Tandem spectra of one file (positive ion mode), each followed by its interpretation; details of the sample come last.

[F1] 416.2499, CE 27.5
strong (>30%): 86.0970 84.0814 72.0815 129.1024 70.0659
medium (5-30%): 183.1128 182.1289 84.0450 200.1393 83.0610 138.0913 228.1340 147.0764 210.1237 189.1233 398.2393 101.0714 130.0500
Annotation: Ion C18H34N5O6+, likely [M+H]+ of C18H33N5O6; structure open.
Peak assignments: 70.0659 = C4H8N+; 72.0815 = C4H10N+; 83.0610 = C4H7N2+; 84.0450 = C4H6NO+; 84.0814 = C5H10N+; 86.0970 = C5H12N+; 101.0714 = C4H9N2O+; 129.1024 = C6H13N2O+; 130.0500 = C5H8NO3+; 138.0913 = C8H12NO+; 147.0764 = C5H11N2O3+; 182.1289 = C9H16N3O+; 183.1128 = C9H15N2O2+; 189.1233 = C8H17N2O3+; 200.1393 = C9H18N3O2+; 210.1237 = C10H16N3O2+; 228.1340 = C10H18N3O3+ (C8H16N2O3 lost)

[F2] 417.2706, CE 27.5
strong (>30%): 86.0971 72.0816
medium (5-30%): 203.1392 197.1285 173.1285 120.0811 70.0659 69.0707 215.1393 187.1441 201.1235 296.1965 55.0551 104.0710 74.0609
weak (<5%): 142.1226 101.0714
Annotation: Ion C19H37N4O6+, likely [M+H]+ of C19H36N4O6; structure open.
Peak assignments: 55.0551 = C4H7+; 69.0707 = C5H9+; 70.0659 = C4H8N+; 72.0816 = C4H10N+; 74.0609 = C3H8NO+; 86.0971 = C5H12N+; 101.0714 = C4H9N2O+; 104.0710 = C4H10NO2+; 120.0811 = C8H10N+; 142.1226 = C8H16NO+; 173.1285 = C8H17N2O2+; 187.1441 = C9H19N2O2+; 197.1285 = C10H17N2O2+; 201.1235 = C9H17N2O3+; 203.1392 = C9H19N2O3+; 215.1393 = C10H19N2O3+

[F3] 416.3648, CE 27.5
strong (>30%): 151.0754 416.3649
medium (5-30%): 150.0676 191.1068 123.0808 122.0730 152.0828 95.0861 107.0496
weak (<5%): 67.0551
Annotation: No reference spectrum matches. Formula: undetermined. Low-mass fragments fit 123.0808 C8H11O+, 107.0496 C7H7O+, 95.0861 C7H11+.

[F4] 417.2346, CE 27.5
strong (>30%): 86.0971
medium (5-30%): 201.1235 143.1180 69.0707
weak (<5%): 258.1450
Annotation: Best ion formula, uncertain: C18H33N4O7+. This spectrum alone may not be enough to confirm it.
Peak assignments: 69.0707 = C5H9+; 86.0971 = C5H12N+; 143.1180 = C7H15N2O+; 201.1235 = C9H17N2O3+; 258.1450 = C11H20N3O4+ (C7H13NO3 lost)

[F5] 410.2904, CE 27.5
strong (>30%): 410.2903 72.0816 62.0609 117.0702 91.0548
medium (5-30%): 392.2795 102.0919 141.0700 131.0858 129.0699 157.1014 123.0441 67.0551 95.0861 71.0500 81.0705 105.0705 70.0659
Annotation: Ion C23H40NO5+, likely [M+H]+ of C23H39NO5; structure open.
Peak assignments: 62.0609 = C2H8NO+; 67.0551 = C5H7+; 70.0659 = C4H8N+; 71.0500 = C4H7O+; 72.0816 = C4H10N+; 81.0705 = C6H9+; 91.0548 = C7H7+; 95.0861 = C7H11+; 102.0919 = C5H12NO+; 105.0705 = C8H9+; 117.0702 = C9H9+; 123.0441 = C7H7O2+; 129.0699 = C10H9+; 131.0858 = C10H11+; 141.0700 = C11H9+; 157.1014 = C12H13+; 392.2795 = C23H38NO4+ (H2O lost); 410.2903 = C23H40NO5+ (precursor)

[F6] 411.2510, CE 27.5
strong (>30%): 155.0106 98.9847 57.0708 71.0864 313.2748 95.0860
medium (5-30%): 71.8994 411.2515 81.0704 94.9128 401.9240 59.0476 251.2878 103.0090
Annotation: Likely the lipid LPA 16:0 (C19H39O7P, [M+H]+).
Peak assignments: 57.0708 = C4H9+; 71.0864 = C5H11+; 81.0704 = C6H9+; 95.0860 = C7H11+; 98.9847 = H4O4P+; 155.0106 = C3H8O5P+; 313.2748 = C19H37O3+ (H3PO4 lost); 411.2515 = C19H40O7P+ (precursor)

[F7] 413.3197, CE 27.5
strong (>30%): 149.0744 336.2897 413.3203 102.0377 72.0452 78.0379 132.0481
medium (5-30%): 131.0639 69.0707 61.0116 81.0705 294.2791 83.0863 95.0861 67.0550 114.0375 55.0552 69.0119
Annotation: Ion C23H45N2O2S+, likely [M+H]+ of C23H44N2O2S; structure open.
Possible structures for C23H44N2O2S [M+H]+ (probability): CCCCCCCCC=CCCCCCCCC(=O)NCCC(=O)NCCS (in silico) (18%); not listed (82%)
Peak assignments: 55.0552 = C4H7+; 61.0116 = C2H5S+; 67.0550 = C5H7+; 69.0707 = C5H9+; 72.0452 = C3H6NO+; 78.0379 = C2H8NS+; 81.0705 = C6H9+; 83.0863 = C6H11+; 95.0861 = C7H11+; 102.0377 = C4H8NS+; 114.0375 = C5H8NS+; 131.0639 = C5H11N2S+; 132.0481 = C5H10NOS+; 149.0744 = C5H13N2OS+; 294.2791 = C19H36NO+ (C4H9NOS lost); 336.2897 = C21H38NO2+ (C2H7NS lost); 413.3203 = C23H45N2O2S+ (precursor)

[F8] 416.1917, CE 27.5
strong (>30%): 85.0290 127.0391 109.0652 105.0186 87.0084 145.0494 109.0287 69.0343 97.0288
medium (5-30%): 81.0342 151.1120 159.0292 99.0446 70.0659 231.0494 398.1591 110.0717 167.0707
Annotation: [M+NH4]+ of C19H26O9; a weak lead is Cc1ccc(C(C)C)cc1OC1OC(COC(=O)CC(=O)O)C(O)C(O)C1O or something close to it.
Possible structures for C19H26O9 [M+NH4]+ (probability): Cc1ccc(C(C)C)cc1OC1OC(COC(=O)CC(=O)O)C(O)C(O)C1O (26%); Cc1ccc(C(C)C)c(OC2OC(COC(=O)CC(=O)O)C(O)C(O)C2O)c1 (in silico) (3%); not listed (71%)
Peak assignments: 69.0343 = C4H5O+; 81.0342 = C5H5O+; 85.0290 = C4H5O2+; 87.0084 = C3H3O3+; 97.0288 = C5H5O2+; 99.0446 = C5H7O2+; 105.0186 = C3H5O4+; 109.0287 = C6H5O2+; 109.0652 = C7H9O+; 127.0391 = C6H7O3+; 145.0494 = C6H9O4+; 151.1120 = C10H15O+; 159.0292 = C6H7O5+; 167.0707 = C9H11O3+; 398.1591 = C19H26O9+•

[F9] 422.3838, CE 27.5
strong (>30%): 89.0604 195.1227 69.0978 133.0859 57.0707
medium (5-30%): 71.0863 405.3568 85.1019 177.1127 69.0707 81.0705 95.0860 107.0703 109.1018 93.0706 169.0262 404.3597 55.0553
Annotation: [M+NH4]+ of C23H48O5; a weak lead is 2-[2-[2-(2-pentadecoxyethoxy)ethoxy]ethoxy]ethanol, CCCCCCCCCCCCCCCOCCOCCOCCOCCO or something close to it. Class: Organooxygen compounds.
Possible structures for C23H48O5 [M+NH4]+ (probability): 2-[2-[2-(2-pentadecoxyethoxy)ethoxy]ethoxy]ethanol, CCCCCCCCCCCCCCCOCCOCCOCCOCCO (51%); not listed (49%)
Peak assignments: 55.0553 = C4H7+; 57.0707 = C4H9+; 69.0707 = C5H9+; 71.0863 = C5H11+; 81.0705 = C6H9+; 85.1019 = C6H13+; 93.0706 = C7H9+; 95.0860 = C7H11+; 107.0703 = C4H11O3+; 109.1018 = C8H13+; 195.1227 = C8H19O5+

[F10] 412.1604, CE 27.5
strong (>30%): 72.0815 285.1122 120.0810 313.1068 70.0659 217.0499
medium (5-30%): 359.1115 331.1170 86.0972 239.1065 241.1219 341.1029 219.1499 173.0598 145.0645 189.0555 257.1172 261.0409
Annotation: Best ion formula, uncertain: C19H26NO9+.
Peak assignments: 145.0645 = C10H9O+; 173.0598 = C11H9O2+; 189.0555 = C11H9O3+; 217.0499 = C12H9O4+ (C7H17NO5 lost); 239.1065 = C16H15O2+ (C3H11NO7 lost); 241.1219 = C16H17O2+ (C3H9NO7 lost); 257.1172 = C16H17O3+ (C3H9NO6 lost); 285.1122 = C17H17O4+ (C2H9NO5 lost); 313.1068 = C18H17O5+ (CH9NO4 lost); 341.1029 = C19H17O6+ (H9NO3 lost)

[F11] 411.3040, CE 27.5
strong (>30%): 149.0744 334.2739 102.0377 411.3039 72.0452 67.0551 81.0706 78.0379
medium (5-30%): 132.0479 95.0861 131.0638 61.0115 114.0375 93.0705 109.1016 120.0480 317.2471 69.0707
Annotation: Ion C23H43N2O2S+, likely [M+H]+ of C23H42N2O2S; structure open.
Possible structures for C23H42N2O2S [M+H]+ (probability): CCCCCC=CCC=CCCCCCCCC(=O)NCCC(=O)NCCS (in silico) (22%); not listed (78%)
Peak assignments: 61.0115 = C2H5S+; 67.0551 = C5H7+; 69.0707 = C5H9+; 72.0452 = C3H6NO+; 78.0379 = C2H8NS+; 81.0706 = C6H9+; 93.0705 = C7H9+; 95.0861 = C7H11+; 102.0377 = C4H8NS+; 109.1016 = C8H13+; 114.0375 = C5H8NS+; 120.0480 = C4H10NOS+; 131.0638 = C5H11N2S+; 132.0479 = C5H10NOS+; 149.0744 = C5H13N2OS+; 334.2739 = C21H36NO2+ (C2H7NS lost); 411.3039 = C23H43N2O2S+ (precursor)

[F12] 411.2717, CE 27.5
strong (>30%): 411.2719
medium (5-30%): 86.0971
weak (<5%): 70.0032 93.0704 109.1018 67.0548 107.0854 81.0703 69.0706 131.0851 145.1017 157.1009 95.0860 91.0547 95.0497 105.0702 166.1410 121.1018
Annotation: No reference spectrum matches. Formula: undetermined. Low-mass fragments fit 145.1017 C11H13+, 121.1018 C9H13+, 109.1018 C8H13+, 107.0854 C8H11+, 105.0702 C8H9+, 95.0860 C7H11+, 95.0497 C6H7O+, 93.0704 C7H9+, 91.0547 C7H7+, 86.0971 C5H12N+, 81.0703 C6H9+, 67.0548 C5H7+. Commonly read as 91.0547 (benzyl or tropylium), 86.0971 (leucine or isoleucine immonium), though other structures fit.

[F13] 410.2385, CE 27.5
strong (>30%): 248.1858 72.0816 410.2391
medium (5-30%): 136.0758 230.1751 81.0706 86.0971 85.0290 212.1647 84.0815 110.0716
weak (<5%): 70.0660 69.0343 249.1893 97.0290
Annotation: Ion C18H36NO9+, likely [M+H]+ of C18H35NO9; structure open.
Peak assignments: 69.0343 = C4H5O+; 70.0660 = C4H8N+; 72.0816 = C4H10N+; 81.0706 = C6H9+; 84.0815 = C5H10N+; 85.0290 = C4H5O2+; 86.0971 = C5H12N+; 97.0290 = C5H5O2+; 136.0758 = C8H10NO+; 212.1647 = C12H22NO2+ (C6H14O7 lost); 230.1751 = C12H24NO3+ (C6H12O6 lost); 248.1858 = C12H26NO4+ (C6H10O5 lost); 410.2391 = C18H36NO9+ (precursor)

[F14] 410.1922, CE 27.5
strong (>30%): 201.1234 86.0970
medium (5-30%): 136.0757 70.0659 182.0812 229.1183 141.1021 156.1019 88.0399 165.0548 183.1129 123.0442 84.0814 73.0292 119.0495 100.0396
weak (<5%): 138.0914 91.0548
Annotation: [M+H]+ of C19H27N3O7; a weak lead is Asp-Ile-Tyr, CCC(C)C(NC(=O)C(N)CC(=O)O)C(=O)NC(Cc1ccc(O)cc1)C(=O)O or something close to it. Class: Polypeptides.
Possible structures for C19H27N3O7 [M+H]+ (probability): Asp-Ile-Tyr, CCC(C)C(NC(=O)C(N)CC(=O)O)C(=O)NC(Cc1ccc(O)cc1)C(=O)O (32%); Asp-Leu-Tyr, CC(C)CC(NC(=O)C(N)CC(=O)O)C(=O)NC(Cc1ccc(O)cc1)C(=O)O (8%); not listed (60%)
Peak assignments: 70.0659 = C4H8N+; 73.0292 = C3H5O2+; 84.0814 = C5H10N+; 86.0970 = C5H12N+; 88.0399 = C3H6NO2+; 91.0548 = C7H7+; 100.0396 = C4H6NO2+; 119.0495 = C8H7O+; 123.0442 = C7H7O2+; 136.0757 = C8H10NO+; 138.0914 = C8H12NO+; 141.1021 = C7H13N2O+; 156.1019 = C8H14NO2+; 165.0548 = C9H9O3+; 182.0812 = C9H12NO3+; 183.1129 = C9H15N2O2+; 201.1234 = C9H17N2O3+; 229.1183 = C10H17N2O4+ (C9H11NO3 lost)

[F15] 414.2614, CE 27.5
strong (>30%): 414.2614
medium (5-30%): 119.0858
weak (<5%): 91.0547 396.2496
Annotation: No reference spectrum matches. Formula candidates: C18H41NO7P+ (82% of fragment height); C23H37NNaO4+ (82% of fragment height); C20H36N3O6+ (94% of fragment height). Top candidate: [M+H]+ of C18H40NO7P. If C18H41NO7P+: fragments: 119.0858 C9H11+, 91.0547 C7H7+.

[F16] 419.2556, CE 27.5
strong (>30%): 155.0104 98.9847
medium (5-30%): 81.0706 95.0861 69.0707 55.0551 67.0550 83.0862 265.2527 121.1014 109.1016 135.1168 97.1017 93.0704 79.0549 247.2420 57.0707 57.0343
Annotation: [M+H]+ of C21H39O6P; a weak lead is CPA(18:1(9Z)/0:0), CCCCCCCCC=CCCCCCCCC(=O)OCC1COP(=O)(O)O1 or something close to it. Class: Glycerophospholipids.
Peak assignments: 55.0551 = C4H7+; 57.0343 = C3H5O+; 57.0707 = C4H9+; 67.0550 = C5H7+; 69.0707 = C5H9+; 79.0549 = C6H7+; 81.0706 = C6H9+; 83.0862 = C6H11+; 93.0704 = C7H9+; 95.0861 = C7H11+; 97.1017 = C7H13+; 98.9847 = H4O4P+; 109.1016 = C8H13+; 121.1014 = C9H13+; 135.1168 = C10H15+; 155.0104 = C3H8O5P+; 247.2420 = C18H31+ (C3H9O6P lost); 265.2527 = C18H33O+ (C3H7O5P lost)

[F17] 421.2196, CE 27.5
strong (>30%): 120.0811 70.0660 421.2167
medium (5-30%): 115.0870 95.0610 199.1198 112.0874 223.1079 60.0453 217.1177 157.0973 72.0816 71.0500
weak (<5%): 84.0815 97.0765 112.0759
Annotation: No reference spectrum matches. Formula: undetermined. Low-mass fragments fit 157.0973 C7H13N2O2+, 120.0811 C8H10N+, 115.0870 C5H11N2O+, 112.0874 C5H10N3+, 95.0610 C5H7N2+. Commonly read as 120.0811 (phenylalanine immonium), though other structures fit.

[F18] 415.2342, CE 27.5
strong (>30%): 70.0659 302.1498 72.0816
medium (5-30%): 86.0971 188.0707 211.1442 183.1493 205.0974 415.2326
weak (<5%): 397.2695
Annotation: [M+H]+ of C22H30N4O4; a weak lead is CCC(C)C(N)C(=O)N1CCCC1C(=O)NC(Cc1c[nH]c2ccccc12)C(=O)O or something close to it. Class: Carboxylic acids and derivatives.
Possible structures for C22H30N4O4 [M+H]+ (probability): CC(C)CC(N)C(=O)N1CCCC1C(=O)NC(Cc1c[nH]c2ccccc12)C(=O)O (17%); CCC(C)C(N)C(=O)N1CCCC1C(=O)NC(Cc1c[nH]c2ccccc12)C(=O)O (6%); not listed (77%)
Peak assignments: 70.0659 = C4H8N+; 72.0816 = C4H10N+; 86.0971 = C5H12N+; 183.1493 = C10H19N2O+; 188.0707 = C11H10NO2+; 205.0974 = C11H13N2O2+; 211.1442 = C11H19N2O2+; 302.1498 = C16H20N3O3+ (C6H11NO lost); 415.2326 = C22H31N4O4+ (precursor)

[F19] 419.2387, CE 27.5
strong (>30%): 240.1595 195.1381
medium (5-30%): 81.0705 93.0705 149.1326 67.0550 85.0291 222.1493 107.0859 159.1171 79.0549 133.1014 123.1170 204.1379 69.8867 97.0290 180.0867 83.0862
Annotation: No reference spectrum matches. Formula candidates: C19H35N2O8+ (87% of fragment height). If C19H35N2O8+: fragments: 240.1595 C13H22NO3+, 222.1493 C13H20NO2+, 204.1379 C13H18NO+, 195.1381 C12H19O2+, 180.0867 C6H14NO5+, 159.1171 C12H15+, 149.1326 C11H17+, 133.1014 C10H13+, 123.1170 C9H15+, 107.0859 C8H11+, 97.0290 C5H5O2+, 93.0705 C7H9+, 85.0291 C4H5O2+, 83.0862 C6H11+, 81.0705 C6H9+, 79.0549 C6H7+, 67.0550 C5H7+.

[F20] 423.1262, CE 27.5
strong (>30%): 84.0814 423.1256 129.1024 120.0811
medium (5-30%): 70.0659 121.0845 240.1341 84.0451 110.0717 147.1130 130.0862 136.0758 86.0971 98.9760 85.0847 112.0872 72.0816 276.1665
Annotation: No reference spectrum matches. Formula candidates: C16H19N6O8+ (71% of fragment height). Low-mass fragments fit 147.1130 C6H15N2O2+, 136.0758 C8H10NO+, 130.0862 C6H12NO2+, 129.1024 C6H13N2O+, 120.0811 C8H10N+, 112.0872 C5H10N3+, 110.0717 C5H8N3+, 86.0971 C5H12N+, 84.0814 C5H10N+, 84.0451 C4H6NO+. Commonly read as 120.0811 (phenylalanine immonium), 84.0814 (lysine or pipecolate immonium), though other structures fit.

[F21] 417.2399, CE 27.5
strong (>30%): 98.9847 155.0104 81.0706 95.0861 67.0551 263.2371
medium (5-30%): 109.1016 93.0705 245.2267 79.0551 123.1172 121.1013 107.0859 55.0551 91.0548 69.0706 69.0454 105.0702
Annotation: Best ion formula, uncertain: C21H38O6P+.
Possible structures for C21H37O6P [M+H]+ (probability): CPA(18:2(9Z,12Z)/0:0), CCCCCC=CCC=CCCCCCCCC(=O)OCC1COP(=O)(O)O1 (43%); not listed (57%)
Peak assignments: 55.0551 = C4H7+; 67.0551 = C5H7+; 69.0706 = C5H9+; 79.0551 = C6H7+; 81.0706 = C6H9+; 91.0548 = C7H7+; 93.0705 = C7H9+; 95.0861 = C7H11+; 98.9847 = H4O4P+; 105.0702 = C8H9+; 107.0859 = C8H11+; 109.1016 = C8H13+; 121.1013 = C9H13+; 123.1172 = C9H15+; 155.0104 = C3H8O5P+; 245.2267 = C18H29+ (C3H9O6P lost); 263.2371 = C18H31O+ (C3H7O5P lost)

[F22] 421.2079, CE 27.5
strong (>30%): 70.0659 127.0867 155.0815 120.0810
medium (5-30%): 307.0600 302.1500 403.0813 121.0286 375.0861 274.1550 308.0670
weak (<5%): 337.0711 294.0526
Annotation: Ion C20H29N4O6+, likely [M+H]+ of C20H28N4O6; structure open.
Peak assignments: 70.0659 = C4H8N+; 120.0810 = C8H10N+; 121.0286 = C7H5O2+; 127.0867 = C6H11N2O+; 155.0815 = C7H11N2O2+; 274.1550 = C15H20N3O2+ (C5H9NO4 lost); 302.1500 = C16H20N3O3+ (C4H9NO3 lost)

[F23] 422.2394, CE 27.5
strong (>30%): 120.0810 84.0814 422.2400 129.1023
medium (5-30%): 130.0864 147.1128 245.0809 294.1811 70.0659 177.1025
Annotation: Likely phenylalanylglutaminyllysine, NCCCCC(NC(=O)C(CCC(N)=O)NC(=O)C(N)Cc1ccccc1)C(=O)O or a close isomer (C20H31N5O5, [M+H]+). Class: Polypeptides.
Possible structures for C20H31N5O5 [M+H]+ (probability): phenylalanylglutaminyllysine, NCCCCC(NC(=O)C(CCC(N)=O)NC(=O)C(N)Cc1ccccc1)C(=O)O (70%); not listed (30%)
Peak assignments: 70.0659 = C4H8N+; 84.0814 = C5H10N+; 120.0810 = C8H10N+; 129.1023 = C6H13N2O+; 130.0864 = C6H12NO2+; 147.1128 = C6H15N2O2+; 177.1025 = C10H13N2O+; 245.0809 = C14H13O4+ (C6H19N5O lost); 294.1811 = C15H24N3O3+ (C5H8N2O2 lost); 422.2400 = C20H32N5O5+ (precursor)

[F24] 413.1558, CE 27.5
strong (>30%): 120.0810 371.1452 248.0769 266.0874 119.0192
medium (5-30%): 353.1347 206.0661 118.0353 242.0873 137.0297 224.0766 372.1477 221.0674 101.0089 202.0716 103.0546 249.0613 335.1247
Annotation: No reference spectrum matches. Formula candidates: C18H25N2O9+ (70% of fragment height). Precursor loses C2H2O to 371.1452, C2H4O2 to 353.1347. Low-mass fragments fit 120.0810 C8H10N+, 103.0546 C8H7+. Commonly read as 120.0810 (phenylalanine immonium), though other structures fit.

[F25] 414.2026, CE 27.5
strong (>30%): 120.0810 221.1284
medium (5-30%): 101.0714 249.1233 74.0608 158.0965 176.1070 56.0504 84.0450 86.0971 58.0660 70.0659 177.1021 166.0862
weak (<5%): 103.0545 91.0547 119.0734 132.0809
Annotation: Likely Thr-Phe-Phe, CC(O)C(N)C(=O)NC(Cc1ccccc1)C(=O)NC(Cc1ccccc1)C(=O)O or a close isomer (C22H27N3O5, [M+H]+).
Possible structures for C22H27N3O5 [M+H]+ (probability): Thr-Phe-Phe, CC(O)C(N)C(=O)NC(Cc1ccccc1)C(=O)NC(Cc1ccccc1)C(=O)O (72%); not listed (28%)
Peak assignments: 56.0504 = C3H6N+; 58.0660 = C3H8N+; 70.0659 = C4H8N+; 74.0608 = C3H8NO+; 84.0450 = C4H6NO+; 86.0971 = C5H12N+; 91.0547 = C7H7+; 101.0714 = C4H9N2O+; 103.0545 = C8H7+; 120.0810 = C8H10N+; 132.0809 = C9H10N+; 158.0965 = C11H12N+; 166.0862 = C9H12NO2+; 176.1070 = C11H14NO+; 177.1021 = C10H13N2O+; 221.1284 = C12H17N2O2+ (C10H11NO3 lost); 249.1233 = C13H17N2O3+ (C9H11NO2 lost)
